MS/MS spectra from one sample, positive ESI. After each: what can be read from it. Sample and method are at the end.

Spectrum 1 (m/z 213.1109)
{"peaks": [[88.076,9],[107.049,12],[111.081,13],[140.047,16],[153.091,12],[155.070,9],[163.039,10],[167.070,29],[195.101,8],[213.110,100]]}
Mass differences fit H2O to 195.101, C2H4O2 to 153.091. Small ions: 155.070 C8H11O3+, 111.081 C7H11O+, 107.049 C7H7O+, 88.076 C4H10NO+. Formula: undetermined. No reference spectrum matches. Eluted at 92 s.

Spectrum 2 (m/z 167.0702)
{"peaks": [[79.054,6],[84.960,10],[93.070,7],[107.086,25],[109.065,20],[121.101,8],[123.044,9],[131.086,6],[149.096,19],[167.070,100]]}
Likely formula C9H10O3 ([M+H]+, ion C9H11O3+). Confidence 0.85. Eluted at 118 s.
Annotated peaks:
- 79.054 = C6H7+ loss of C3H4O3
- 93.070 = C7H9+ loss of C2H2O3
- 109.065 = C7H9O+ loss of C2H2O2
- 123.044 = C7H7O2+ loss of C2H4O
- 167.070 = C9H11O3+ precursor

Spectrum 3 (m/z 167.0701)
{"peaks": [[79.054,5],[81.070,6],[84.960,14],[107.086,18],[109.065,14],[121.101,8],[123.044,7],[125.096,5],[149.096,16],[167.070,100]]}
Likely formula C9H10O3 ([M+H]+, ion C9H11O3+). Confidence 0.85. Eluted at 112 s.
Annotated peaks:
- 79.054 = C6H7+ loss of C3H4O3
- 81.070 = C6H9+ loss of C3H2O3
- 109.065 = C7H9O+ loss of C2H2O2
- 123.044 = C7H7O2+ loss of C2H4O
- 167.070 = C9H11O3+ precursor

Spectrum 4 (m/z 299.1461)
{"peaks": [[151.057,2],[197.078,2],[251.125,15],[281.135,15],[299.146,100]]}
Best ion formula, uncertain: C11H19N6O4+. Confidence 0.54. Eluted at 91 s.
Annotated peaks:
- 197.078 = C6H9N6O2+
- 251.125 = C10H15N6O2+ loss of CH4O2
- 281.135 = C11H17N6O3+ loss of H2O
- 299.146 = C11H19N6O4+ precursor
Possible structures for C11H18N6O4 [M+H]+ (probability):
- Cc1nc(NN)nc(NCC2(O)CCOC2C)c1[N+](=O)[O-]: 26%
- none of these: 74%

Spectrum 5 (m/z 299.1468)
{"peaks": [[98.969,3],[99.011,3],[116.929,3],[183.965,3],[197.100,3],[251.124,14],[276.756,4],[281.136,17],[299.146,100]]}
Best ion formula, uncertain: C13H24NaO6+. Confidence 0.79. Eluted at 102 s.
Annotated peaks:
- 98.969 = CNaO4+
- 251.124 = C12H20NaO4+ loss of CH4O2
- 281.136 = C13H22NaO5+ loss of H2O
- 299.146 = C13H24NaO6+ precursor

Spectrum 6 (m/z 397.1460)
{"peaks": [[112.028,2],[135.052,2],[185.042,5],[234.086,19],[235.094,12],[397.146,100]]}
Tentatively Dihydrosyringin, COc1cc(CCCO)cc(OC)c1OC1OC(CO)C(O)C(O)C1O or a related isomer (C17H26O9, [M+Na]+). Class: Organooxygen compounds. Confidence 0.53. Eluted at 112 s.
Annotated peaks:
- 185.042 = C6H10NaO5+
- 234.086 = C11H15NaO4+•
- 235.094 = C11H16NaO4+
- 397.146 = C17H26NaO9+ precursor
Possible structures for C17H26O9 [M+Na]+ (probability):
- Dihydrosyringin, COc1cc(CCCO)cc(OC)c1OC1OC(CO)C(O)C(O)C1O: 53%
- none of these: 47%

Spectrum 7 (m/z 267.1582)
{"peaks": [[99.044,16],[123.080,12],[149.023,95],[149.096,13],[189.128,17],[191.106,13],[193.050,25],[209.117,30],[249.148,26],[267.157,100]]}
Best ion formula, uncertain: C15H23O4+. Confidence 0.80. Eluted at 137 s.
Annotated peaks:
- 99.044 = C5H7O2+
- 123.080 = C8H11O+
- 149.096 = C10H13O+
- 189.128 = C13H17O+ loss of C2H6O3
- 191.106 = C12H15O2+ loss of C3H8O2
- 209.117 = C12H17O3+ loss of C3H6O
- 249.148 = C15H21O3+ loss of H2O
- 267.157 = C15H23O4+ precursor
Possible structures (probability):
- Dihydroartemisinin, CC1CCC2C(C)C(O)OC3OC4(C)CCC1C32OO4 as [M+H-H2O]+: 7%
- CC1=COC2OC3(C)CCC4C(C)CCC1C24OO3 as [M+H]+: 4%
- none of these: 89%

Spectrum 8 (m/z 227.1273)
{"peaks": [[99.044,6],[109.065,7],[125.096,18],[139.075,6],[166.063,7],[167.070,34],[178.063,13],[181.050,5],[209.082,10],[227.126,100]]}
Small ions: 125.096 C8H13O+, 109.065 C7H9O+, 99.044 C5H7O2+. Formula: undetermined. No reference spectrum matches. Eluted at 105 s.

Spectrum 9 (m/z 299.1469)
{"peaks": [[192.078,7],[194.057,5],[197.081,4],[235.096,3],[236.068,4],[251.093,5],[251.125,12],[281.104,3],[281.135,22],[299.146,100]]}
Likely formula C13H24O6 ([M+Na]+, ion C13H24NaO6+). This scan alone may not settle the call. Confidence 0.89. Eluted at 111 s.
Annotated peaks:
- 197.081 = C10H13O4+
- 251.125 = C12H20NaO4+ loss of CH4O2
- 281.135 = C13H22NaO5+ loss of H2O
- 299.146 = C13H24NaO6+ precursor

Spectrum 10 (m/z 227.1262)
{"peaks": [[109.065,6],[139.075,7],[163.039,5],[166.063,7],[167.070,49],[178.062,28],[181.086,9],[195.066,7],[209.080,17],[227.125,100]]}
Small ions: 109.065 C7H9O+. Formula: undetermined. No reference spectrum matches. Eluted at 118 s.

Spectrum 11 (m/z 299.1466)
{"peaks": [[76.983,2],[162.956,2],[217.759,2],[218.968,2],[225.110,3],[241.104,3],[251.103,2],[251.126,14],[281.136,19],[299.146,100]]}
Best ion formula, uncertain: C13H24NaO6+. Confidence 0.56. Eluted at 97 s.
Annotated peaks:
- 225.110 = C10H18NaO4+ loss of C3H6O2
- 241.104 = C10H18NaO5+ loss of C3H6O
- 251.126 = C12H20NaO4+ loss of CH4O2
- 281.136 = C13H22NaO5+ loss of H2O
- 299.146 = C13H24NaO6+ precursor

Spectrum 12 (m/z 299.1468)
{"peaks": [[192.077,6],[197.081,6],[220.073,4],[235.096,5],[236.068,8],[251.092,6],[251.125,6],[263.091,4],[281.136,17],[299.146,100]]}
Ion formula C13H24NaO6+; adduct and structure open. This scan alone may not settle the call. Eluted at 119 s.

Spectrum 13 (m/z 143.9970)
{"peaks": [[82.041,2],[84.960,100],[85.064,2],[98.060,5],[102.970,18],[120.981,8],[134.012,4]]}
Reads as inorganic or metal-containing ion. Confidence 0.80. Eluted at 89 s.

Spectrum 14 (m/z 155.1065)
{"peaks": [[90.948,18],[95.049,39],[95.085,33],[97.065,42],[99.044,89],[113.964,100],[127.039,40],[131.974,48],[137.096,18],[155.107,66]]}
Likely formula C9H14O2 ([M+H]+, ion C9H15O2+). Confidence 0.85. Eluted at 98 s.
Annotated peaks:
- 95.049 = C6H7O+ loss of C3H8O
- 95.085 = C7H11+ loss of C2H4O2
- 97.065 = C6H9O+ loss of C3H6O
- 99.044 = C5H7O2+ loss of C4H8
- 137.096 = C9H13O+ loss of H2O
- 155.107 = C9H15O2+ precursor

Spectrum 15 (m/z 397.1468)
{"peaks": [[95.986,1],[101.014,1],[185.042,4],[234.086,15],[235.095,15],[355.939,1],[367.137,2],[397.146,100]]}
Tentatively Dihydrosyringin, COc1cc(CCCO)cc(OC)c1OC1OC(CO)C(O)C(O)C1O or a related isomer (C17H26O9, [M+Na]+). Confidence 0.53. Eluted at 118 s.
Annotated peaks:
- 185.042 = C6H10NaO5+
- 234.086 = C11H15NaO4+•
- 235.095 = C11H16NaO4+
- 367.137 = C16H24NaO8+ loss of CH2O
- 397.146 = C17H26NaO9+ precursor
Possible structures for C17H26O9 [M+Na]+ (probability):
- Dihydrosyringin, COc1cc(CCCO)cc(OC)c1OC1OC(CO)C(O)C(O)C1O: 53%
- none of these: 47%

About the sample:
Species named by the depositors: Homo sapiens
Instrument: Q Exactive
Preparation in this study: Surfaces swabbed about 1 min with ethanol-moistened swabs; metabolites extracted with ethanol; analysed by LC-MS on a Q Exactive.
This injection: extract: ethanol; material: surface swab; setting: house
Title: Homechem LCMS data
Accession: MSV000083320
